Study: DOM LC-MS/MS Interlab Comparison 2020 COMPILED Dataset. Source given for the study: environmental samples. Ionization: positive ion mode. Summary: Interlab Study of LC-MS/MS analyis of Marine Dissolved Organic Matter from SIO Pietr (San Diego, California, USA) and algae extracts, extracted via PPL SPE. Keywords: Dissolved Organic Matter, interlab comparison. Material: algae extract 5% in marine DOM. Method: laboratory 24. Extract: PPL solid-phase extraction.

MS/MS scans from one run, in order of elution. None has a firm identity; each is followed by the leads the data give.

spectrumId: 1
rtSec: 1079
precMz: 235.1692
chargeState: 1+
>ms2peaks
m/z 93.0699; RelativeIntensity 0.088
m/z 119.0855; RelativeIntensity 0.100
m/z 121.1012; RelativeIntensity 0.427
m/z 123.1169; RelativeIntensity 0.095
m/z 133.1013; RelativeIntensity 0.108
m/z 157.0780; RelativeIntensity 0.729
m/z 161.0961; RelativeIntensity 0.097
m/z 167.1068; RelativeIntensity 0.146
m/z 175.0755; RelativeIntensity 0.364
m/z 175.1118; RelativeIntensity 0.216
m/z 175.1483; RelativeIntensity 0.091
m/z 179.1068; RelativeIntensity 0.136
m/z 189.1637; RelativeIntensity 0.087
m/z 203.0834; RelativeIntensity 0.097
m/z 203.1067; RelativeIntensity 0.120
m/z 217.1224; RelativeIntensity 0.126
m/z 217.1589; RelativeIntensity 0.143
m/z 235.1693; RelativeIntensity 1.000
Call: Ion formula C15H23O2+; adduct and structure open. Confidence 1.00.
Peaks:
  93.0699 C7H9+
  119.0855 C9H11+
  121.1012 C9H13+
  123.1169 C9H15+
  133.1013 C10H13+
  161.0961 C11H13O+ (C4H10O lost)
  167.1068 C10H15O2+ (C5H8 lost)
  175.1118 C12H15O+ (C3H8O lost)
  175.1483 C13H19+ (C2H4O2 lost)
  179.1068 C11H15O2+ (C4H8 lost)
  189.1637 C14H21+ (CH2O2 lost)
  217.1589 C15H21O+ (H2O lost)
  235.1693 C15H23O2+ precursor

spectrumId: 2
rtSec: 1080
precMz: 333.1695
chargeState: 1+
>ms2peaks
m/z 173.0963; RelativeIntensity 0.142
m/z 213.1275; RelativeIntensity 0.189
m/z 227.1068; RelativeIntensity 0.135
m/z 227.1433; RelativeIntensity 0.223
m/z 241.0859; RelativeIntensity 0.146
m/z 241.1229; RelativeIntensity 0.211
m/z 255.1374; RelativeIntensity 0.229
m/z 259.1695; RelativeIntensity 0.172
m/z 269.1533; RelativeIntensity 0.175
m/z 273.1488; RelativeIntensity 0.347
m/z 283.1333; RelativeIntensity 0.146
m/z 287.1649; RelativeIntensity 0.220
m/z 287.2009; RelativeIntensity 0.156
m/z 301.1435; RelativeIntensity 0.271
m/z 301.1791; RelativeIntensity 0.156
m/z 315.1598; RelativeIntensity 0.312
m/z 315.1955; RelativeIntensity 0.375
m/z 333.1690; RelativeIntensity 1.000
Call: Ion formula C19H25O5+; adduct and structure open. Confidence 1.00.
Peaks:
  173.0963 C12H13O+
  213.1275 C15H17O+
  227.1068 C15H15O2+
  227.1433 C16H19O+
  241.1229 C16H17O2+ (C3H8O3 lost)
  255.1374 C17H19O2+ (C2H6O3 lost)
  259.1695 C17H23O2+ (C2H2O3 lost)
  269.1533 C18H21O2+ (CH2O2 + H2O lost)
  273.1488 C17H21O3+ (C2H4O2 lost)
  283.1333 C18H19O3+ (CH6O2 lost)
  287.1649 C18H23O3+ (CH2O2 lost)
  301.1435 C18H21O4+ (CH4O lost)
  315.1598 C19H23O4+ (H2O lost)
  333.1690 C19H25O5+ precursor

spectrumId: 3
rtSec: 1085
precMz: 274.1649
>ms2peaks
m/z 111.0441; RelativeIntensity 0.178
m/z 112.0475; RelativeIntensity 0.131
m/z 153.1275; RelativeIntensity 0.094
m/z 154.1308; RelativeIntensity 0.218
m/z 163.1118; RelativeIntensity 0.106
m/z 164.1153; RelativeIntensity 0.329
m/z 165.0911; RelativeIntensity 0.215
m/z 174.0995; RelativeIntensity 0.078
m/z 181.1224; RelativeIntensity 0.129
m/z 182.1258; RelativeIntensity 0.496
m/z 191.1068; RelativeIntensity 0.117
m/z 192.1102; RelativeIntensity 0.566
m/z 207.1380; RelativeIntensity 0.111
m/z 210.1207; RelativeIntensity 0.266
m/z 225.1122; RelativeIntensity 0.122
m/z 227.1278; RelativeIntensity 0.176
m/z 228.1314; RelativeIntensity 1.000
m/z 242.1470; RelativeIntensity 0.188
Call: By mass alone: 153.1275 C10H17O+, 111.0441 C6H7O2+.

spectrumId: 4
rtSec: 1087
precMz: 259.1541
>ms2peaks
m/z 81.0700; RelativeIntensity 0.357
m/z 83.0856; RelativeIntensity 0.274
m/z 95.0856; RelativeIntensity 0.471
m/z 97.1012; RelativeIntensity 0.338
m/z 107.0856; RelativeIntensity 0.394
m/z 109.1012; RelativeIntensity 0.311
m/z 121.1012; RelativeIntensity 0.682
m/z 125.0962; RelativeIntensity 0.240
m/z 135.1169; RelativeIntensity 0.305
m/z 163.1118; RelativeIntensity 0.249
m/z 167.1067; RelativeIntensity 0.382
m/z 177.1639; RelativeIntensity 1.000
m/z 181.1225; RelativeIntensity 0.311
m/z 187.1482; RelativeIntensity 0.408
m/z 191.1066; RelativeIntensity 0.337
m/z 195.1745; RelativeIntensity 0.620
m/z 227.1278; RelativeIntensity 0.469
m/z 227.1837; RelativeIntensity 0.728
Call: Likely formula C13H22O5 ([M+H]+, ion C13H23O5+). Confidence 0.97.
Peaks:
  81.0700 C6H9+
  83.0856 C6H11+
  95.0856 C7H11+
  97.1012 C7H13+
  107.0856 C8H11+
  109.1012 C8H13+
  121.1012 C9H13+
  125.0962 C8H13O+
  135.1169 C10H15+
  163.1118 C11H15O+ (C2H8O4 lost)
  167.1067 C10H15O2+ (C3H8O3 lost)
  181.1225 C11H17O2+ (C2H6O3 lost)
  191.1066 C12H15O2+ (CH8O3 lost)
  227.1278 C12H19O4+ (CH4O lost)

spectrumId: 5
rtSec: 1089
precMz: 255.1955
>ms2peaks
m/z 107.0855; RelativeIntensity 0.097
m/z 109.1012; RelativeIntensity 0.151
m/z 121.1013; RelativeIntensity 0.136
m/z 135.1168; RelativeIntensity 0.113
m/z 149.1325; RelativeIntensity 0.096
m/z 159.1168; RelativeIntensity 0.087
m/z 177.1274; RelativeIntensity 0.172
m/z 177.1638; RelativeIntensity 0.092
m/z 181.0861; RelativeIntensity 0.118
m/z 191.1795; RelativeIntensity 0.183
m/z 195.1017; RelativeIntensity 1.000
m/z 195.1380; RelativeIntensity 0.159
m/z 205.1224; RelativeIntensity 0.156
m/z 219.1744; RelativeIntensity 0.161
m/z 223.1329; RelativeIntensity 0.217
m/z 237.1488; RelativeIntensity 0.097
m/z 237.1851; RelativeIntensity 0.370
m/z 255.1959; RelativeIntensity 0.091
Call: Likely formula C15H26O3 ([M+H]+, ion C15H27O3+).

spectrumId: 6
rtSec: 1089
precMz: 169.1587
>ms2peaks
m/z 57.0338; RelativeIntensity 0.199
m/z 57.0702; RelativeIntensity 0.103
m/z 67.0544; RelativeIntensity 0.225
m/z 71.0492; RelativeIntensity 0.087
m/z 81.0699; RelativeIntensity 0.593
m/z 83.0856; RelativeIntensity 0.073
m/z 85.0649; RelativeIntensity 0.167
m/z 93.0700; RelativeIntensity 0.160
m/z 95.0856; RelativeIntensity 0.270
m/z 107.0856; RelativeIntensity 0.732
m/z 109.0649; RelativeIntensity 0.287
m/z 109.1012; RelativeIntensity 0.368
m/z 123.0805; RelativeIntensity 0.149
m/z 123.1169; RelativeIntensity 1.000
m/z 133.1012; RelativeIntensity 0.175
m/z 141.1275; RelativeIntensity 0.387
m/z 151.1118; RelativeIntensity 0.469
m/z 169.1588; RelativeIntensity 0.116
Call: Likely formula C11H20O ([M+H]+, ion C11H21O+). Confidence 0.89.
Peaks:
  57.0338 C3H5O+
  57.0702 C4H9+
  67.0544 C5H7+
  71.0492 C4H7O+ (C7H14 lost)
  81.0699 C6H9+ (C5H12O lost)
  83.0856 C6H11+ (C5H10O lost)
  85.0649 C5H9O+ (C6H12 lost)
  95.0856 C7H11+ (C4H10O lost)
  107.0856 C8H11+ (C3H10O lost)
  109.1012 C8H13+ (C3H8O lost)
  123.1169 C9H15+ (C2H6O lost)
  141.1275 C9H17O+ (C2H4 lost)
  169.1588 C11H21O+ precursor

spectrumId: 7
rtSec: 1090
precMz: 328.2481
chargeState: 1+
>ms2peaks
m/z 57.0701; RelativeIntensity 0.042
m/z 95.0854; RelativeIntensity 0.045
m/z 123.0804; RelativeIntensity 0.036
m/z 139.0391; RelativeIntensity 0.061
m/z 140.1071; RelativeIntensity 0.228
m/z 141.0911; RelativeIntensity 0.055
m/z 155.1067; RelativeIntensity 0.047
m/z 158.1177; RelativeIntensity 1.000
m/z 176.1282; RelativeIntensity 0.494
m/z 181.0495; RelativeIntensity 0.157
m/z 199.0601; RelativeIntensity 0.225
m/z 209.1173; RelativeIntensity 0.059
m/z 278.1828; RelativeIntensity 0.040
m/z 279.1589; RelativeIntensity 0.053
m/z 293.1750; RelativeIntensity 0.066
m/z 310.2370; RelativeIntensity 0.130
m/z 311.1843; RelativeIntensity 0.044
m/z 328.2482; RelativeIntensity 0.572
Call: [M+H]+ of C18H33NO4; probably CC(C)CC1NC(=O)CCCCCCCC(C)OC(=O)CC1O or a near isomer. Confidence 0.70.
Peaks:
  57.0701 C4H9+
  95.0854 C7H11+
  139.0391 C7H7O3+
  140.1071 C8H14NO+
  141.0911 C8H13O2+
  155.1067 C9H15O2+
  158.1177 C8H16NO2+
  176.1282 C8H18NO3+
  310.2370 C18H32NO3+ (H2O lost)
  328.2482 C18H34NO4+ precursor

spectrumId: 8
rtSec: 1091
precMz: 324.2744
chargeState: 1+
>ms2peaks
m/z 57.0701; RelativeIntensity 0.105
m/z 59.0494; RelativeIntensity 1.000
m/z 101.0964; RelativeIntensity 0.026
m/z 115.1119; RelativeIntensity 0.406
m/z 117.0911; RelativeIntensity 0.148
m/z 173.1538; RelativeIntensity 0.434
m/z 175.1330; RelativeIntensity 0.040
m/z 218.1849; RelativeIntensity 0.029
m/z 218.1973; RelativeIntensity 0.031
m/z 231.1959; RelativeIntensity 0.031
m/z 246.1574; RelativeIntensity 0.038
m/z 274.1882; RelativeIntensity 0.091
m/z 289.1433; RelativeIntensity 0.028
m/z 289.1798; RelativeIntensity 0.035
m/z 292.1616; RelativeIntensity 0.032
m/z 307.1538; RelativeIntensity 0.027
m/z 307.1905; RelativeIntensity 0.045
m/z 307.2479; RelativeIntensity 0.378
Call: Likely formula C16H34O5 ([M+NH4]+, ion C16H38NO5+). Confidence 0.95.
Candidates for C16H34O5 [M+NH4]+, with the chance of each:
  CCCCOCC(C)OCC(C)OCC(C)OCC(C)O (0.30)
  3-[3-[3-(3-butoxypropoxy)propoxy]propoxy]propan-1-ol, CCCCOCCCOCCCOCCCOCCCO (0.21)
  2-[2-[2-(2-butoxypropoxy)propoxy]propoxy]propan-1-ol, CCCCOC(C)COC(C)COC(C)COC(C)CO (0.07)
  not listed (0.42)
Peaks:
  57.0701 C4H9+
  59.0494 C3H7O+
  115.1119 C7H15O+
  117.0911 C6H13O2+
  173.1538 C10H21O2+
  307.2479 C16H35O5+ (NH3 lost)

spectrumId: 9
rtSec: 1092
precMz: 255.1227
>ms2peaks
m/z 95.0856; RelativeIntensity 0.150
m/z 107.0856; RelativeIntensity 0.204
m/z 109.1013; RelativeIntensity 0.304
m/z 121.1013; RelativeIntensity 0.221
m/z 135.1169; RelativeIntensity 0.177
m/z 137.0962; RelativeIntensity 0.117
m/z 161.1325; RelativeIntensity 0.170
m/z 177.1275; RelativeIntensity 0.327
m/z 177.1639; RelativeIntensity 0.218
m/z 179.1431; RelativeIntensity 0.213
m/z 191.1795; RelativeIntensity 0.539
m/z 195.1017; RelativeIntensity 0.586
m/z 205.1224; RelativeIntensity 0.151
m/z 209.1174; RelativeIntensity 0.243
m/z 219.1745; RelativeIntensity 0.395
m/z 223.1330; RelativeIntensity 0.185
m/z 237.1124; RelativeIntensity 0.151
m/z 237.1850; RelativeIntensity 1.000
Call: Ion formula probably C13H19O5+. Confidence 0.65.
Peaks:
  95.0856 C7H11+
  107.0856 C8H11+
  109.1013 C8H13+
  121.1013 C9H13+
  135.1169 C10H15+
  137.0962 C9H13O+
  177.1275 C12H17O+ (CH2O4 lost)
  195.1017 C11H15O3+ (C2H4O2 lost)
  209.1174 C12H17O3+ (CH2O2 lost)
  237.1124 C13H17O4+ (H2O lost)

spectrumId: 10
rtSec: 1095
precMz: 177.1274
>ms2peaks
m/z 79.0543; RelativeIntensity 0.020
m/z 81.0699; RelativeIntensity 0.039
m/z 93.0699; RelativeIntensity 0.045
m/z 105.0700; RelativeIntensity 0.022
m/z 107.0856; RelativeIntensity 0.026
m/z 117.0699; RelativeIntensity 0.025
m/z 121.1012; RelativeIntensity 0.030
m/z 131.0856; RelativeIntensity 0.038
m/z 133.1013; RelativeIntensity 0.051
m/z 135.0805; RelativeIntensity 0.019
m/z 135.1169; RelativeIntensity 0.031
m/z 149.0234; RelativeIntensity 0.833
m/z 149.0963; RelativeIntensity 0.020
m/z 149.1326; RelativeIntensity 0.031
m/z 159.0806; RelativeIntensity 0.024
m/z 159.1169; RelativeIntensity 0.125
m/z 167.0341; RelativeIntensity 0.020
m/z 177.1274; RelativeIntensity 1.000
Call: Ion formula C12H17O+; adduct and structure open.

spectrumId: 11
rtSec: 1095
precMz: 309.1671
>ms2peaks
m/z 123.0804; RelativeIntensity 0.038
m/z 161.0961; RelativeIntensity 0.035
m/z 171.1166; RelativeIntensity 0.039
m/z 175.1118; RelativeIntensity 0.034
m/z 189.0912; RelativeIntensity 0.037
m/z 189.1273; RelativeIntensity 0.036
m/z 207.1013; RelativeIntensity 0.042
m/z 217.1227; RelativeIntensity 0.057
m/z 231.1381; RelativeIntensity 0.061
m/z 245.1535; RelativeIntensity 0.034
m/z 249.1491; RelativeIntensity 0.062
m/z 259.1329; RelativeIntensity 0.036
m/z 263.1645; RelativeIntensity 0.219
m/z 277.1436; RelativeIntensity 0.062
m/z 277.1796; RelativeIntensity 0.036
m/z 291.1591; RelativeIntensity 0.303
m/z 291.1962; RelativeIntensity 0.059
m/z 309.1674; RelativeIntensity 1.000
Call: Ion formula C15H26NaO5+; adduct and structure open. Another ion of the same compound would help confirm this.

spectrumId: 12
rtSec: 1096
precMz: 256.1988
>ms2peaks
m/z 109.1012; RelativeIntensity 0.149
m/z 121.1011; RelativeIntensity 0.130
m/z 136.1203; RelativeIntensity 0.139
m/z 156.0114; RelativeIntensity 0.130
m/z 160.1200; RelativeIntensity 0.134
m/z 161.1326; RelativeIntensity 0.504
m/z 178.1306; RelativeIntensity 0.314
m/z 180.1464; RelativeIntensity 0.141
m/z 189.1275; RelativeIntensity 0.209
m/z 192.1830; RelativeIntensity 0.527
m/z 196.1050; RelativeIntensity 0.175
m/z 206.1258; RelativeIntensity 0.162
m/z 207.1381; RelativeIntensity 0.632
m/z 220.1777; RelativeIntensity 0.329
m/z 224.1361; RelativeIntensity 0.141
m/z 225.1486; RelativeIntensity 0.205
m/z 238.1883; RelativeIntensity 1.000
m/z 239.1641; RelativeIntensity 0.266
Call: Losses from the precursor: H2O to 238.1883, 2 H2O to 220.1777, CH2O2 + H2O to 192.1830.

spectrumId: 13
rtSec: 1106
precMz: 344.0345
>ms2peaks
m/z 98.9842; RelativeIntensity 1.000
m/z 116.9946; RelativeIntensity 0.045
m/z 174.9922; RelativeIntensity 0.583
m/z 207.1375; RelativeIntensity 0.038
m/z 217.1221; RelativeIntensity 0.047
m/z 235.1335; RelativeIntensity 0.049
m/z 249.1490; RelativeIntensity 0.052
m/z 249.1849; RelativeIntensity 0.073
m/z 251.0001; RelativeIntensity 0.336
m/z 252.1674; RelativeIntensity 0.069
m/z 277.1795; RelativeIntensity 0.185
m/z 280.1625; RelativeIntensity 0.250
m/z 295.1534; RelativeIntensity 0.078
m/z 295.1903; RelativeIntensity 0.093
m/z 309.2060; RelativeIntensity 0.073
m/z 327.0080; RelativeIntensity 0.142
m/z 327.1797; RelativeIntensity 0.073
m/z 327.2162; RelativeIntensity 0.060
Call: Tentatively Tris(1-chloro-2-propyl)phosphate, CC(CCl)OP(=O)(OC(C)CCl)OC(C)CCl or a related isomer (C9H18Cl3O4P, [M+NH4]+). Class: Organic phosphoric acids and derivatives. Confidence 0.60.
Candidates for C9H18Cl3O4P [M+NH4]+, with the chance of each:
  Tris(1-chloro-2-propyl)phosphate, CC(CCl)OP(=O)(OC(C)CCl)OC(C)CCl (0.11)
  Tris(3-chloropropyl) phosphate, O=P(OCCCCl)(OCCCCl)OCCCCl (0.07)
  Tris(2-chloropropyl) phosphate, CC(Cl)COP(=O)(OCC(C)Cl)OCC(C)Cl (0.03)
  not listed (0.79)
Peaks:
  327.0080 C9H19Cl3O4P+ (NH3 lost)

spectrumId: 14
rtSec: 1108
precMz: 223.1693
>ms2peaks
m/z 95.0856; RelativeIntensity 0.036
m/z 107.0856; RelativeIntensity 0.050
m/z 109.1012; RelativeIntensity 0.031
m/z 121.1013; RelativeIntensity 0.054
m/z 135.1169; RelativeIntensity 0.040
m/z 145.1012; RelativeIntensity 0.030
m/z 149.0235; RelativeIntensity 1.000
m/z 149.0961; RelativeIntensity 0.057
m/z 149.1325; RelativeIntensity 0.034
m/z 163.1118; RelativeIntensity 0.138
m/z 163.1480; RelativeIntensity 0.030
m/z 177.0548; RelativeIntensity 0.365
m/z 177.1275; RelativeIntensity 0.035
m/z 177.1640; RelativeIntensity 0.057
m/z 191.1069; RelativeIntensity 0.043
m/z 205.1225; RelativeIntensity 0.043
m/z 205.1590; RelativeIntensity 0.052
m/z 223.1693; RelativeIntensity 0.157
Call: Ion formula C14H23O2+; adduct and structure open. May be an in-source fragment. Much of the strong signal is not assigned to this ion.

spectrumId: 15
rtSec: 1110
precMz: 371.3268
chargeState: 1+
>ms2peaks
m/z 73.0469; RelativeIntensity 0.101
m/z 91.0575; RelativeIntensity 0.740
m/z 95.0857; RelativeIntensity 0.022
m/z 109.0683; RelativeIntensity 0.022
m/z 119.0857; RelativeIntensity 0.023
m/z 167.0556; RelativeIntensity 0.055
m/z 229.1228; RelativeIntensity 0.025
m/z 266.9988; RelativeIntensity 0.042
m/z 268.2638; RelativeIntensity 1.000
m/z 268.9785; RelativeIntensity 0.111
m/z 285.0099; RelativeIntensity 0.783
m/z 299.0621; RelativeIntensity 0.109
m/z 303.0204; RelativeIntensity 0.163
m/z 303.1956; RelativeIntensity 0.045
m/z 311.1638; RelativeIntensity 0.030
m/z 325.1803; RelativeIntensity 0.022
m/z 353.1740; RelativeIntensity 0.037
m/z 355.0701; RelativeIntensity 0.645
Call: Reads as siloxane background ion. Confidence 0.95.

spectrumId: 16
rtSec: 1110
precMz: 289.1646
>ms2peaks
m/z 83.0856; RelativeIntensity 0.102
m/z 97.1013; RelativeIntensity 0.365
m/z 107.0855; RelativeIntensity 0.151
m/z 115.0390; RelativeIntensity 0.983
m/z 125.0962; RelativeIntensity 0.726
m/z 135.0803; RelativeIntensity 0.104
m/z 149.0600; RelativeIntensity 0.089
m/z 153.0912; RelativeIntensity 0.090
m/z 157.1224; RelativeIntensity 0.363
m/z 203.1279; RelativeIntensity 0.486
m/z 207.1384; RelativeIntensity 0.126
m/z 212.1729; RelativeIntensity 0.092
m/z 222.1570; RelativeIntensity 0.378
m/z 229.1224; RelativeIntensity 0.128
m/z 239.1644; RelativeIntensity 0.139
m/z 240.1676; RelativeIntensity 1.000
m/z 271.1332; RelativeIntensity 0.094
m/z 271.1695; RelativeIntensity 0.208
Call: Ion formula C14H25O6+; adduct and structure open. Another ion of the same compound would help confirm this. Confidence 0.97.
Peaks:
  83.0856 C6H11+
  97.1013 C7H13+
  107.0855 C8H11+
  115.0390 C5H7O3+
  125.0962 C8H13O+
  135.0803 C9H11O+
  149.0600 C9H9O2+
  153.0912 C9H13O2+
  157.1224 C9H17O2+
  203.1279 C10H19O4+ (C4H6O2 lost)
  207.1384 C13H19O2+ (CH6O4 lost)

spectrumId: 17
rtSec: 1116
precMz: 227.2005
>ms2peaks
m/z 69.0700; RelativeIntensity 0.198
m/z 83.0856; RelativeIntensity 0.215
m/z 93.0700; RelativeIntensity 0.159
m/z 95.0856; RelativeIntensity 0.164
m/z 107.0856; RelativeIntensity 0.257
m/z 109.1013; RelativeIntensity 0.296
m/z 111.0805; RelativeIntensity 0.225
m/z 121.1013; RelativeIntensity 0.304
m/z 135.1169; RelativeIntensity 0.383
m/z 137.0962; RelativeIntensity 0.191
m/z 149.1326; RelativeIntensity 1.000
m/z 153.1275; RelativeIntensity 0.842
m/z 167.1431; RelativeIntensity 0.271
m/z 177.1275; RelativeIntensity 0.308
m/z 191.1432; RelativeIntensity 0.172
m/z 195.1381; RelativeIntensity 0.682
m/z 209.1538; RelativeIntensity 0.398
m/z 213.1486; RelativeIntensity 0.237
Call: Likely formula C14H26O2 ([M+H]+, ion C14H27O2+). Confidence 0.86.
Peaks:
  69.0700 C5H9+
  83.0856 C6H11+
  93.0700 C7H9+
  95.0856 C7H11+
  107.0856 C8H11+
  109.1013 C8H13+
  111.0805 C7H11O+
  121.1013 C9H13+
  149.1326 C11H17+ (C3H10O2 lost)
  153.1275 C10H17O+ (C4H10O lost)
  167.1431 C11H19O+ (C3H8O lost)

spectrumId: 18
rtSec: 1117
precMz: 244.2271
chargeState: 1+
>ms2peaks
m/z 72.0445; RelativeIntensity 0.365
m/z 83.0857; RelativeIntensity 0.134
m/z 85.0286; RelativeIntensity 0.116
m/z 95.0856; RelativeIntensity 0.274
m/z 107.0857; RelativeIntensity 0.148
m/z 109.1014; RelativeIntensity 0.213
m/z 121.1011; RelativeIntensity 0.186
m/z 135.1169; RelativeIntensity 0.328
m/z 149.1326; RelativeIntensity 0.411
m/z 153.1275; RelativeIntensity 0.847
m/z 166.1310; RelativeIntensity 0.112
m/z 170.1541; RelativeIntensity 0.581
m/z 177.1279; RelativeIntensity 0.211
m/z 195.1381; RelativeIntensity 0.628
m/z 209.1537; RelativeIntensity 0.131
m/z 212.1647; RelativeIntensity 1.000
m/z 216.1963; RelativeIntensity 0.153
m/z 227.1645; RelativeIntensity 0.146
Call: Ion formula C14H30NO2+; adduct and structure open. Much of the strong signal is not assigned to this ion.

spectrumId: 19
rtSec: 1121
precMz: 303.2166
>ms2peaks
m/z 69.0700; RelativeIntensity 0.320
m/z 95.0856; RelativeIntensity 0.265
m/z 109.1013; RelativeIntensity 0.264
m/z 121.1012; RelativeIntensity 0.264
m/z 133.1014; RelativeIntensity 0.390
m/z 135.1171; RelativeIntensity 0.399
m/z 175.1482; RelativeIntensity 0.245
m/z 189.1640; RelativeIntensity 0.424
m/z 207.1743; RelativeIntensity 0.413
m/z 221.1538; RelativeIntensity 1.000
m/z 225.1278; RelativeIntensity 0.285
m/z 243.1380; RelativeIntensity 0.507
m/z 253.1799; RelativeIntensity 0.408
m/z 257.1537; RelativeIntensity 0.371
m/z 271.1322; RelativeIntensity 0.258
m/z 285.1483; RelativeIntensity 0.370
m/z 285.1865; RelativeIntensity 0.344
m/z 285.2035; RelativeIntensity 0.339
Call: Likely formula C16H30O5 ([M+H]+, ion C16H31O5+). Confidence 0.89.
Candidates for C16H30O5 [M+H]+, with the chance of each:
  Plakortether F, CCC(CC1(C)CC(CC)C(OC)O1)C(O)CC(=O)OC (0.14)
  dimethyl 3-hydroxytetradecanedioate, COC(=O)CCCCCCCCCCC(O)CC(=O)OC (0.04)
  not listed (0.82)
Peaks:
  69.0700 C5H9+
  95.0856 C7H11+
  109.1013 C8H13+
  121.1012 C9H13+
  133.1014 C10H13+
  135.1171 C10H15+
  175.1482 C13H19+
  189.1640 C14H21+
  207.1743 C14H23O+ (C2H8O4 lost)
  221.1538 C14H21O2+ (C2H10O3 lost)
  253.1799 C15H25O3+ (CH6O2 lost)

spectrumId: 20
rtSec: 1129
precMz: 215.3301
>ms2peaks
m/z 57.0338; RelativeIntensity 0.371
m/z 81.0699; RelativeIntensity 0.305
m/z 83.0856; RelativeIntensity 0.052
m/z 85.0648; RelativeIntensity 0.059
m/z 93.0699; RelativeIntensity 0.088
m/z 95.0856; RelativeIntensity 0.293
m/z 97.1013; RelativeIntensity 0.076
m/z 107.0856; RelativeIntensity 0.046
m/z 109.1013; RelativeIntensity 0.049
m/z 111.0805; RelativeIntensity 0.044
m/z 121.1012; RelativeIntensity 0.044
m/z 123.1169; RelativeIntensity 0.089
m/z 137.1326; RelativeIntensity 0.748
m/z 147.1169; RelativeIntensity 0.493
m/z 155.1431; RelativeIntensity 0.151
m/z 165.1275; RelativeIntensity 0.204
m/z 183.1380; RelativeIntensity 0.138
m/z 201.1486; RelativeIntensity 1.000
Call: No annotation.

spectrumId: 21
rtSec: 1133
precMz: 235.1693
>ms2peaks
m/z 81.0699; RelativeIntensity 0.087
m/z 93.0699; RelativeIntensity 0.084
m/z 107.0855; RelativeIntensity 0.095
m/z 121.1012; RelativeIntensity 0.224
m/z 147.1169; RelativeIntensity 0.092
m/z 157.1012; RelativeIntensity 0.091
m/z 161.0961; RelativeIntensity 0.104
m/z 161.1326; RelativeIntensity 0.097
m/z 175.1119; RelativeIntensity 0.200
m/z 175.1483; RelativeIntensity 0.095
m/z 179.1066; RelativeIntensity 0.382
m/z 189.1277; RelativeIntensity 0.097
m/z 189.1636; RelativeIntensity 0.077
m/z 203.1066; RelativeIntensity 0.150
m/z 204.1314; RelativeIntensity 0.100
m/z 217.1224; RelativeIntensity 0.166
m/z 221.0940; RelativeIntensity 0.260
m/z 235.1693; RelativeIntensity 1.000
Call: Likely formula C15H22O2 ([M+H]+, ion C15H23O2+). Confidence 0.84.
Candidates, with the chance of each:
  Valerenic acid, CC(=CC1CCC(C)C2CCC(C)=C12)C(=O)O as [M+H]+ (0.37)
  7-methylidene-10-oxo-4-propan-2-ylundec-5-enoic acid, C=C(C=CC(CCC(=O)O)C(C)C)CCC(C)=O as [M+H-H2O]+ (0.04)
  not listed (0.59)
Peaks:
  81.0699 C6H9+
  93.0699 C7H9+
  107.0855 C8H11+
  121.1012 C9H13+
  147.1169 C11H15+ (C4H8O2 lost)
  157.1012 C12H13+ (C3H10O2 lost)
  161.0961 C11H13O+ (C4H10O lost)
  161.1326 C12H17+ (C3H6O2 lost)
  175.1119 C12H15O+ (C3H8O lost)
  175.1483 C13H19+ (C2H4O2 lost)
  179.1066 C11H15O2+ (C4H8 lost)
  189.1277 C13H17O+ (C2H6O lost)
  189.1636 C14H21+ (CH2O2 lost)
  235.1693 C15H23O2+ precursor

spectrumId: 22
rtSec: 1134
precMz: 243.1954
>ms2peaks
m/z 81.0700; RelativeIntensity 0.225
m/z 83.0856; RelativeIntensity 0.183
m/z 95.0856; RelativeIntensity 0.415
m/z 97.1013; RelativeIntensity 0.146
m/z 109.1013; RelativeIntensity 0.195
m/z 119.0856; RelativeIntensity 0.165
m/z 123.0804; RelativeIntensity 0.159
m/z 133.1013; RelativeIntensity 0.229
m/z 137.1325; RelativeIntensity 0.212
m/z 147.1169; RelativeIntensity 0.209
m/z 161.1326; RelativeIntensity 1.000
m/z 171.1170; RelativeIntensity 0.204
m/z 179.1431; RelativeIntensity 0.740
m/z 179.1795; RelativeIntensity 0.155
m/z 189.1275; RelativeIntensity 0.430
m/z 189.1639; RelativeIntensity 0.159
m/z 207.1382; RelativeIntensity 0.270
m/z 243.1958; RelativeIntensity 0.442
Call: Likely formula C14H26O3 ([M+H]+, ion C14H27O3+). Confidence 0.87.
Peaks:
  81.0700 C6H9+
  83.0856 C6H11+
  95.0856 C7H11+
  97.1013 C7H13+
  109.1013 C8H13+
  119.0856 C9H11+
  123.0804 C8H11O+
  133.1013 C10H13+
  137.1325 C10H17+
  147.1169 C11H15+ (C3H12O3 lost)
  161.1326 C12H17+ (C2H10O3 lost)
  179.1431 C12H19O+ (C2H8O2 lost)
  179.1795 C13H23+ (CH2O2 + H2O lost)
  189.1639 C14H21+ (3 H2O lost)
  243.1958 C14H27O3+ precursor

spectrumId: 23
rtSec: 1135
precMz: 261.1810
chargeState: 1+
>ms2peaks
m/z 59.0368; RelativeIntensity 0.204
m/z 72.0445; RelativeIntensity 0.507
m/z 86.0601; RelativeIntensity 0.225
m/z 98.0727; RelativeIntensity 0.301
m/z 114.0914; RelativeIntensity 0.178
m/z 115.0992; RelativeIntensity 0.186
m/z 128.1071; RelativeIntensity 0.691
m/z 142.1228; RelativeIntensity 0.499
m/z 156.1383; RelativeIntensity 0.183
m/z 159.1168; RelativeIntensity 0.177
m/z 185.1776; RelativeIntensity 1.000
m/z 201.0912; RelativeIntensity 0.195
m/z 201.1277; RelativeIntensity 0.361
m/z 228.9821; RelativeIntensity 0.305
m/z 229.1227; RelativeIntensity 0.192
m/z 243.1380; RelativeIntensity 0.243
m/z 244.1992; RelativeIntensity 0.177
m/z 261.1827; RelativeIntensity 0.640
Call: By mass alone: 156.1383 C9H18NO+, 142.1228 C8H16NO+, 128.1071 C7H14NO+, 114.0914 C6H12NO+, 86.0601 C4H8NO+, 72.0445 C3H6NO+. Ranked ion formulas (unconfirmed): C12H25N2O4+ (57% of fragment height).

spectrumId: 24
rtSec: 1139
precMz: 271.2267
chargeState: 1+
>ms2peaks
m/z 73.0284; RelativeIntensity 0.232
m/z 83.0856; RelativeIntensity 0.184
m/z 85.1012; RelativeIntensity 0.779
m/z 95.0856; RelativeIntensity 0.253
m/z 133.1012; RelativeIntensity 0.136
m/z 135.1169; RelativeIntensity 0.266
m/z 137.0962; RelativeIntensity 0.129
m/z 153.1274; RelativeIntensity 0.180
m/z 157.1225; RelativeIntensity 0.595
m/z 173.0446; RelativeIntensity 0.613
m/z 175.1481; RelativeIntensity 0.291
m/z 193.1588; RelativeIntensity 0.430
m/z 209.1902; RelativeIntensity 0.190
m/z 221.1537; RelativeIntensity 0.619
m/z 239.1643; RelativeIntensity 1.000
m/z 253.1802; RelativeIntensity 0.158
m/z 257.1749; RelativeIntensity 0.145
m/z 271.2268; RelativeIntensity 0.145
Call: Ion formula probably C16H31O3+. Another ion of the same compound would help confirm this. Confidence 0.89.
Peaks:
  73.0284 C3H5O2+
  83.0856 C6H11+
  85.1012 C6H13+
  95.0856 C7H11+
  133.1012 C10H13+
  135.1169 C10H15+
  137.0962 C9H13O+
  153.1274 C10H17O+
  157.1225 C9H17O2+
  175.1481 C13H19+ (C3H12O3 lost)
  193.1588 C13H21O+ (C3H10O2 lost)
  209.1902 C14H25O+ (C2H6O2 lost)
  271.2268 C16H31O3+ precursor

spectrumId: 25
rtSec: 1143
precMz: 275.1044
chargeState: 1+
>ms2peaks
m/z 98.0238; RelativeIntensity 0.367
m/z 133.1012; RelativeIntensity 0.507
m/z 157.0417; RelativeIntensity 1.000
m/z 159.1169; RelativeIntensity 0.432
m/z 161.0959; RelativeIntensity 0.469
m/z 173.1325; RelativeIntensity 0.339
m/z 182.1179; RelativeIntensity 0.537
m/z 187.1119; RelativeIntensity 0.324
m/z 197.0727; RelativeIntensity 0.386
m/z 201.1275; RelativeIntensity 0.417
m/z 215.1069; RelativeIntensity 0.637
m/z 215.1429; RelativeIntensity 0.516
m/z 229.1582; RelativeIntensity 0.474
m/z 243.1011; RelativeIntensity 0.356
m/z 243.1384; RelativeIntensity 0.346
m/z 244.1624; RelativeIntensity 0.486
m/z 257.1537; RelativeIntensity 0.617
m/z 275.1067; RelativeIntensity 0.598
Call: Ion formula probably C13H20ClO4+. The call may need more than this one scan. Confidence 0.51.
Peaks:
  133.1012 C10H13+
  157.0417 C8H10ClO+
  159.1169 C12H15+
  161.0959 C11H13O+
  173.1325 C13H17+
  187.1119 C13H15O+ (H5ClO3 lost)
  197.0727 C11H14ClO+ (C2H6O3 lost)
  275.1067 C13H20ClO4+ precursor
